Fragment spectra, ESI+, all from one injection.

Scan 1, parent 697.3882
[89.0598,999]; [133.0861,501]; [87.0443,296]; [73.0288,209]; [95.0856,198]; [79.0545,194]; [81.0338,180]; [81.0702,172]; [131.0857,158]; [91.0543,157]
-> Low-mass fragments fit 131.0857 C10H11+, 95.0856 C7H11+, 91.0543 C7H7+, 89.0598 C4H9O2+, 87.0443 C4H7O2+, 81.0702 C6H9+, 81.0338 C5H5O+, 79.0545 C6H7+, 73.0288 C3H5O2+. No confident formula. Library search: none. Retention time: 6.2 min.

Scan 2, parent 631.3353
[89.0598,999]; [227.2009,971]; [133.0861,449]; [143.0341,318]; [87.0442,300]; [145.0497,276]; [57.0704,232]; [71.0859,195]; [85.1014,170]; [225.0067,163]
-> Low-mass fragments fit 89.0598 C4H9O2+, 87.0442 C4H7O2+, 85.1014 C6H13+, 71.0859 C5H11+, 57.0704 C4H9+. Candidate ion formulas, none certain: C30H52N2O10P+ (93% of fragment height). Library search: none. Retention time: 6.6 min.

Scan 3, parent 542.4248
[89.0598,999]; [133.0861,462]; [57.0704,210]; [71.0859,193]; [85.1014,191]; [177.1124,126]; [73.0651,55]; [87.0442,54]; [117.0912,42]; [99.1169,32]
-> Tentatively CCCCCCCCCCCOCCOCCOCCOCCOCCOCCOCCOCCO or a related isomer (C27H56O9, [M+NH4]+). Likely class: Organooxygen compounds. Retention time: 6.7 min.
Peak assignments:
  57.0704: C4H9+
  71.0859: C5H11+
  73.0651: C4H9O+
  85.1014: C6H13+
  87.0442: C4H7O2+
  89.0598: C4H9O2+
  117.0912: C6H13O2+
Structure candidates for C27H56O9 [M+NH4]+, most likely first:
  CCCCCCCCCCCOCCOCCOCCOCCOCCOCCOCCOCCO 0.61
  none of these 0.39

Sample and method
Mass spectrometer: Q Exactive
Sample: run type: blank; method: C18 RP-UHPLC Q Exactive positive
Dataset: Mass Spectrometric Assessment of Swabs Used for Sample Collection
